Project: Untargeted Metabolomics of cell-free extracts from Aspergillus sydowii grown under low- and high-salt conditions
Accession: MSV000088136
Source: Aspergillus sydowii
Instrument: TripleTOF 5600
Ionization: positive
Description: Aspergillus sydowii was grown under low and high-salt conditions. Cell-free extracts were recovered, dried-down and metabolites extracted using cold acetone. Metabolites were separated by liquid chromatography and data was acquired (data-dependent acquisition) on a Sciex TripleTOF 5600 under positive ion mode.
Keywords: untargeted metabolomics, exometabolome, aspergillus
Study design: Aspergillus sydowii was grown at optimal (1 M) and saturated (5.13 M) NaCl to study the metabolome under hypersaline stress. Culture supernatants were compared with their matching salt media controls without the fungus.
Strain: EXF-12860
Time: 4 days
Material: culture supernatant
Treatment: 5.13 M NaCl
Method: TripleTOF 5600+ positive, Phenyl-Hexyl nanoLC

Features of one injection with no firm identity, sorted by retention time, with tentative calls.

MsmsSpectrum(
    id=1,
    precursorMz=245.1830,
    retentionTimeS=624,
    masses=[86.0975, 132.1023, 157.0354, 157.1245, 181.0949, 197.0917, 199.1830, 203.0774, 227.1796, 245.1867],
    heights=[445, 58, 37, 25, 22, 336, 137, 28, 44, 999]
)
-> Likely formula C12H24N2O3 ([M+H]+, ion C12H25N2O3+).

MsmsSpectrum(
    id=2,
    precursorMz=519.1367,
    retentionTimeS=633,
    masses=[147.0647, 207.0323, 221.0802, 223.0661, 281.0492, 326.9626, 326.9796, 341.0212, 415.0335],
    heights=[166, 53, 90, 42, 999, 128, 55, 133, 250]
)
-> Reads as siloxane background ion. (p = 0.95)

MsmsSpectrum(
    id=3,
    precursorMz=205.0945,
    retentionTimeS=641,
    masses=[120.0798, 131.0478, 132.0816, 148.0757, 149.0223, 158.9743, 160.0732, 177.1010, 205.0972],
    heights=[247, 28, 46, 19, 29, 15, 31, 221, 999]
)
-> Likely formula C11H12N2O2 ([M+H]+, ion C11H13N2O2+). Likely class: Carboxylic acids and derivatives. (p = 0.86).
Annotated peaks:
  120.0798 = C8H10N+ loss of C3H3NO2
  132.0816 = C9H10N+ loss of C2H3NO2
  148.0757 = C9H10NO+ loss of C2H3NO
  177.1010 = C10H13N2O+ loss of CO
  205.0972 = C11H13N2O2+ (precursor)
Candidates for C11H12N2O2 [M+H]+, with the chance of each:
  O=C1CNC(=O)C(Cc2ccccc2)N1 (0.08)
  N-(2-oxo-4-phenylpyrrolidin-3-yl)formamide, O=CNC1C(=O)NCC1c1ccccc1 (0.03)
  other (0.89)

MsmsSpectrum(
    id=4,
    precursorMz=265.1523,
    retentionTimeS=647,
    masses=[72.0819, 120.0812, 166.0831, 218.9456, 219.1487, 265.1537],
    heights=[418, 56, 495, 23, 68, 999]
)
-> Ion formula C14H21N2O3+; adduct and structure open. This scan alone may not settle the call.

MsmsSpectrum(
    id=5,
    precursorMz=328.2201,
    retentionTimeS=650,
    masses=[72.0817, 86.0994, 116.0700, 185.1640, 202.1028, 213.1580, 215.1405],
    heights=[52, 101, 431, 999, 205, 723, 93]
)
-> [M+H]+ of C16H29N3O4; a weak lead is Ile-Val-Pro, CCC(C)C(N)C(=O)NC(C(=O)N1CCCC1C(=O)O)C(C)C or something close to it. Likely class: Carboxylic acids and derivatives. (p = 0.52).
Annotated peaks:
  72.0817 = C4H10N+
  116.0700 = C5H10NO2+
  185.1640 = C10H21N2O+ loss of C6H9NO3
  213.1580 = C11H21N2O2+ loss of C5H9NO2
Candidates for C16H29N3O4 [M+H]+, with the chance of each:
  Val-Leu-Pro, CC(C)CC(NC(=O)C(N)C(C)C)C(=O)N1CCCC1C(=O)O (0.29)
  Val-Ile-Pro, CCC(C)C(NC(=O)C(N)C(C)C)C(=O)N1CCCC1C(=O)O (0.14)
  Ile-Val-Pro, CCC(C)C(N)C(=O)NC(C(=O)N1CCCC1C(=O)O)C(C)C (0.06)
  Leu-Val-Pro, CC(C)CC(N)C(=O)NC(C(=O)N1CCCC1C(=O)O)C(C)C (0.05)
  other (0.46)

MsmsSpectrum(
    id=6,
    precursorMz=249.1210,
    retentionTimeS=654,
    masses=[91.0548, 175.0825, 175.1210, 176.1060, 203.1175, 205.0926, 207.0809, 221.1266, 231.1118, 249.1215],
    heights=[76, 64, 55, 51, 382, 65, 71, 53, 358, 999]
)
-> Likely calcium adduct ion: CaC9H23NO4+. (p = 0.50)

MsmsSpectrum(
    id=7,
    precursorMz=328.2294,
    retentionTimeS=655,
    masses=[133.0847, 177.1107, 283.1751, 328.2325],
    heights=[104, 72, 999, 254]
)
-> Tentatively CCOCCOCCOCCOCCOCCOCCO (C14H30O7, [M+NH4]+). Likely class: Organooxygen compounds. (p = 0.59).
Annotated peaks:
  133.0847 = C6H13O3+ loss of C8H21NO4
  177.1107 = C8H17O4+ loss of C6H17NO3
  283.1751 = C12H27O7+ loss of C2H7N
  328.2325 = C14H34NO7+ (precursor)
Candidates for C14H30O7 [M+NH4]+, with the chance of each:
  CCOCCOCCOCCOCCOCCOCCO (0.59)
  other (0.41)

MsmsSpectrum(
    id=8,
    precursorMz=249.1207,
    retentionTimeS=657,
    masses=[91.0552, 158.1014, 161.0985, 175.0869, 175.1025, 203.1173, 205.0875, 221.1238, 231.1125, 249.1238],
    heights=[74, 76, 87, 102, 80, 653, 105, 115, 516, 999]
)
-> Likely calcium adduct ion: CaC9H23NO4+. (p = 0.50)

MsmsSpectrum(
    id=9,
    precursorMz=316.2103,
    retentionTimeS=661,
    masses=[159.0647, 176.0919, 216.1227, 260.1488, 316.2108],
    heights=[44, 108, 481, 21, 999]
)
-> Tentatively COC(=O)CCC(=O)OCCN1C(C)(C)CC(O)CC1(C)C (C16H29NO5, [M+H]+). (p = 0.64).
Annotated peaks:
  159.0647 = C7H11O4+ loss of C9H19NO
  176.0919 = C7H14NO4+ loss of C9H16O
  216.1227 = C10H18NO4+ loss of C6H12O
  260.1488 = C12H22NO5+ loss of C4H8
  316.2108 = C16H30NO5+ (precursor)
Candidates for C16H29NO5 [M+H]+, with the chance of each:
  COC(=O)CCC(=O)OCCN1C(C)(C)CC(O)CC1(C)C (0.64)
  C=C(CC(=O)OC)OOCCN1C(C)(C)CC(O)CC1(C)C (0.06)
  COC(=O)CCC(=O)OCCN1C(C)(C)CCC(O)C1(C)C (0.03)
  other (0.27)

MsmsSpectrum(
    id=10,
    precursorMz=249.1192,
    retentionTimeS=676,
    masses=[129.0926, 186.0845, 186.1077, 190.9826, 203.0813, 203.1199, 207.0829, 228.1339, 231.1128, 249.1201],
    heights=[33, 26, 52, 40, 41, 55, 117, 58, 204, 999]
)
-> Best ion formula, uncertain: C11H18N2NaO3+. This ion alone may not settle the call.

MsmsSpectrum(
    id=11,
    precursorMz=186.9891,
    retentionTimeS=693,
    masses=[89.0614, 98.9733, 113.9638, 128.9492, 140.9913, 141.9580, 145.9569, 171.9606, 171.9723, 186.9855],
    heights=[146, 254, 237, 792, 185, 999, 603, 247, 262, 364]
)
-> Reads as inorganic or metal-containing ion. (p = 0.80)

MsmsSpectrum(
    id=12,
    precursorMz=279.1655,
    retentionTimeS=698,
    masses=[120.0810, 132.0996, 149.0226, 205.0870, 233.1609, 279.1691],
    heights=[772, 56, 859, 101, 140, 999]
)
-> Mass differences fit CH2O2 to 233.1609. By mass alone: 120.0810 C8H10N+. Commonly read as 120.0810 (phenylalanine immonium), though other structures fit.

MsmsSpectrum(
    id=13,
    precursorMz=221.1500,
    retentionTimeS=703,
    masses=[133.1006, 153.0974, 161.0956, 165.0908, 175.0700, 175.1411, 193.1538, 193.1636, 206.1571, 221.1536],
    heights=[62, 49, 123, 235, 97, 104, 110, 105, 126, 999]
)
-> Unknown.

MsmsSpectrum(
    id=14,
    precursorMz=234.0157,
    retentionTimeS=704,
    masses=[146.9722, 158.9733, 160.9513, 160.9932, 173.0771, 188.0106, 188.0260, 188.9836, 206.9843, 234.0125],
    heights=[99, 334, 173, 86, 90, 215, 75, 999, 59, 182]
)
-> Reads as inorganic or metal-containing ion. This scan alone may not settle the call. (p = 0.78)

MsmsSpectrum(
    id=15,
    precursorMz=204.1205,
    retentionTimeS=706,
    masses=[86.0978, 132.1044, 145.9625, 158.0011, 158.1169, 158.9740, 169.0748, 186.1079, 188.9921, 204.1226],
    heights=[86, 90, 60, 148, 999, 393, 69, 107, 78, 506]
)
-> Best ion formula, uncertain: C9H18NO4+. The call may need more than this one scan. (p = 0.63).
Annotated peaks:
  158.1169 = C8H16NO2+ loss of CH2O2
  204.1226 = C9H18NO4+ (precursor)

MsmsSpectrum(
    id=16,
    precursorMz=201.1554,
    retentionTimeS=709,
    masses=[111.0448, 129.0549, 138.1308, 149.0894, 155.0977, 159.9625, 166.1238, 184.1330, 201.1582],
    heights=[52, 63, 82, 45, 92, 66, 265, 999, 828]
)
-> Unassigned.

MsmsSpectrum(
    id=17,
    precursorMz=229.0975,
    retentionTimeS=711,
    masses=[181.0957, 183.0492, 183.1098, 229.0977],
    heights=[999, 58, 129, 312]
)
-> Best ion formula, uncertain: C10H17N2O2S+. The call may need more than this one scan. (p = 0.62).
Annotated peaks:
  181.0957 = C9H13N2O2+ loss of CH4S
  229.0977 = C10H17N2O2S+ (precursor)
Candidates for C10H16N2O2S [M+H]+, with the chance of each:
  cyclo(methionylpropyl), CSCCC1NC(=O)C2CCCN2C1=O (0.19)
  other (0.81)

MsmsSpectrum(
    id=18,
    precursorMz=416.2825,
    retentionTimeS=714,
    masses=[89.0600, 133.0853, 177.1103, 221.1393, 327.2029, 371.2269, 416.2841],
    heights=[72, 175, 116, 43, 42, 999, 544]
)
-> Mass differences fit C2H7N to 371.2269. By mass alone: 89.0600 C4H9O2+.

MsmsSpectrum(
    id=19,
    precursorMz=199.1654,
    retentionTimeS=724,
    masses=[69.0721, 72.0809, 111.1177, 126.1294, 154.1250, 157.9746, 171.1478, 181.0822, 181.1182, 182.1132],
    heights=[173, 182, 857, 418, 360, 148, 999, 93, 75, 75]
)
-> Not annotated.

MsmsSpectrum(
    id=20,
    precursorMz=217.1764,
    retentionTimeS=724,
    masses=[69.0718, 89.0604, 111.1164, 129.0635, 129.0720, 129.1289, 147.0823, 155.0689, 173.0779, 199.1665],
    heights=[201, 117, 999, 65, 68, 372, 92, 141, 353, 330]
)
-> Mass differences fit H2O to 199.1665.

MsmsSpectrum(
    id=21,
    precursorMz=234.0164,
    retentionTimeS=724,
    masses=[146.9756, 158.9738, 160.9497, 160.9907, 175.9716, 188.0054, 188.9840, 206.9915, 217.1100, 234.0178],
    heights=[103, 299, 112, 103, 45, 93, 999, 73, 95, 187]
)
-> Reads as inorganic or metal-containing ion. This scan alone may not settle the call. (p = 0.78)

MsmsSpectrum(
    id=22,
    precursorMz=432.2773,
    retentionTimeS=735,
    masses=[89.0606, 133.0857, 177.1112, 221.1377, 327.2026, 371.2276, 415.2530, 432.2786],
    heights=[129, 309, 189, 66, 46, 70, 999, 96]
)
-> Likely Nonaethylene glycol, OCCOCCOCCOCCOCCOCCOCCOCCOCCO (C18H38O10, [M+NH4]+). Likely class: Organooxygen compounds. (p = 0.86).
Annotated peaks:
  89.0606 = C4H9O2+ (*CCOCCO)
  133.0857 = C6H13O3+ (*CCOCCOCCO)
  177.1112 = C8H17O4+ (*CCOCCOCCOCCO)
  221.1377 = C10H21O5+ (*CCOCCOCCOCCOCCO)
  327.2026 = C14H31O8+ (*OCCOCCOCCOCCOCCOCCOCCO)
  371.2276 = C16H35O9+ (*OCCOCCOCCOCCOCCOCCOCCOCCO)
  415.2530 = C18H39O10+ loss of NH3
  432.2786 = C18H42NO10+ (precursor)
Candidates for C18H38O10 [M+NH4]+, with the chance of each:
  Nonaethylene glycol, OCCOCCOCCOCCOCCOCCOCCOCCOCCO (0.86)
  other (0.14)

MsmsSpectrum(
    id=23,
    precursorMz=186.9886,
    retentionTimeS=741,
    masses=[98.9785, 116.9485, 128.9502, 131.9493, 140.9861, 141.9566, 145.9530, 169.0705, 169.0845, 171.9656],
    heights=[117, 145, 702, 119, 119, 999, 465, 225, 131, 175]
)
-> Reads as inorganic or metal-containing ion. (p = 0.80)

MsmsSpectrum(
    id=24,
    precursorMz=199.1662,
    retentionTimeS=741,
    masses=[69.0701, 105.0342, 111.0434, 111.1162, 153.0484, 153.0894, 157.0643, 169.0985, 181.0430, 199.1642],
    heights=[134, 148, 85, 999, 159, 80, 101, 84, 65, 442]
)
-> Best ion formula, uncertain: C12H23O2+. This scan alone may not settle the call. (p = 0.87).
Annotated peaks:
  69.0701 = C5H9+ loss of C7H14O2
  111.1162 = C8H15+ loss of C4H8O2
Candidates, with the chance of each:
  1-Octen-3-yl butyrate, C=CC(CCCCC)OC(=O)CCC as [M+H]+ (0.11)
  CC(C)C(=O)OCC(C)(C)C(O)C(C)C as [M+H-H2O]+ (0.03)
  other (0.86)

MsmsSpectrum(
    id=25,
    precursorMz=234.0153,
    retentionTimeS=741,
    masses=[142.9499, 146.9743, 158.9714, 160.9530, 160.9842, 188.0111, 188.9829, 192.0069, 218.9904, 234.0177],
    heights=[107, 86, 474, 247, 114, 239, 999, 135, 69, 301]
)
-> Reads as inorganic or metal-containing ion. (p = 0.80)

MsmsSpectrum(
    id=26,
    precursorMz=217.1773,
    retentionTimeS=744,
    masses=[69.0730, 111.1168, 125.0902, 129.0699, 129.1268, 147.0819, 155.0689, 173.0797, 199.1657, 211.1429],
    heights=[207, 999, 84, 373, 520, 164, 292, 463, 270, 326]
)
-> Likely formula C12H24O3 ([M+H]+, ion C12H25O3+).

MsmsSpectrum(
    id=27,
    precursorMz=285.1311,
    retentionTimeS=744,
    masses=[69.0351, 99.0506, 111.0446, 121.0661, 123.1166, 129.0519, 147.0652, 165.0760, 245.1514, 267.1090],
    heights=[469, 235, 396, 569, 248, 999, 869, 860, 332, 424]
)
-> By mass alone: 123.1166 C9H15+.

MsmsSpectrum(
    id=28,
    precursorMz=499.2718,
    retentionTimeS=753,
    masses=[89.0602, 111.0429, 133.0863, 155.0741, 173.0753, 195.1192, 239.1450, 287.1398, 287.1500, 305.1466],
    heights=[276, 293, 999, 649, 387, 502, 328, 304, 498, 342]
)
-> Best ion formula, uncertain: C22H43O12+. This scan alone may not settle the call.

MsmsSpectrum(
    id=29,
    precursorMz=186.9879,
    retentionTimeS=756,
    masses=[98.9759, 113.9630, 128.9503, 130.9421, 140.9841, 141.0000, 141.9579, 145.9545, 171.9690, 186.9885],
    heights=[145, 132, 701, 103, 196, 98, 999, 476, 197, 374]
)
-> Reads as inorganic or metal-containing ion. (p = 0.80)

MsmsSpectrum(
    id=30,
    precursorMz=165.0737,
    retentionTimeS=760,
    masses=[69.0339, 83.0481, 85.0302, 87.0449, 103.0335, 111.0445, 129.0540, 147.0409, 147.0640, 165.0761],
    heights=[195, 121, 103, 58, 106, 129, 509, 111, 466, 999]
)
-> Likely formula C6H12O5 ([M+H]+, ion C6H13O5+). (p = 0.82).
Annotated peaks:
  69.0339 = C4H5O+ loss of C2H8O4
  83.0481 = C5H7O+ loss of CH6O4
  87.0449 = C4H7O2+ loss of C2H6O3
  111.0445 = C6H7O2+ loss of 3 H2O
  129.0540 = C6H9O3+ loss of 2 H2O
  147.0640 = C6H11O4+ loss of H2O
  165.0761 = C6H13O5+ (precursor)

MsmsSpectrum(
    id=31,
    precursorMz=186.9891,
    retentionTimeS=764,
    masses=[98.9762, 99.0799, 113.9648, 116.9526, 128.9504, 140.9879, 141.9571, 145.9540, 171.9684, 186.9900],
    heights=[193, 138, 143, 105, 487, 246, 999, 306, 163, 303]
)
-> Reads as inorganic or metal-containing ion. (p = 0.80)

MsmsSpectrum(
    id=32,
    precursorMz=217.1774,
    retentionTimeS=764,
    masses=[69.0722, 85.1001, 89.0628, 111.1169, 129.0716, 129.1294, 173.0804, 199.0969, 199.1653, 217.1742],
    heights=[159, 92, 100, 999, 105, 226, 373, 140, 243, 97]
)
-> Best ion formula, uncertain: C12H25O3+. This ion alone may not settle the call.

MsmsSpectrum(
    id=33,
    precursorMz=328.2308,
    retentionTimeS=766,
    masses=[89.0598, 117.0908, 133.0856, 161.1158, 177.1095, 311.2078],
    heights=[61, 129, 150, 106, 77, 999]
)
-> Tentatively CCOCCOCCOCCOCCOCCOCCO (C14H30O7, [M+NH4]+). Likely class: Organooxygen compounds. (p = 0.70).
Annotated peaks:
  89.0598 = C4H9O2+
  117.0908 = C6H13O2+
  133.0856 = C6H13O3+ loss of C8H21NO4
  161.1158 = C8H17O3+ loss of C6H17NO4
  311.2078 = C14H31O7+ loss of NH3
Candidates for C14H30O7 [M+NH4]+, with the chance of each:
  CCOCCOCCOCCOCCOCCOCCO (0.70)
  other (0.30)

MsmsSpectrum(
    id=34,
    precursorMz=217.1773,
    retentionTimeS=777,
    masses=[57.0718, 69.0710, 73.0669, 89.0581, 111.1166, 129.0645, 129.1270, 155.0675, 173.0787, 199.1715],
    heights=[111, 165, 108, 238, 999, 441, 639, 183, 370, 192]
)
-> Best ion formula, uncertain: C12H25O3+. This ion alone may not settle the call.
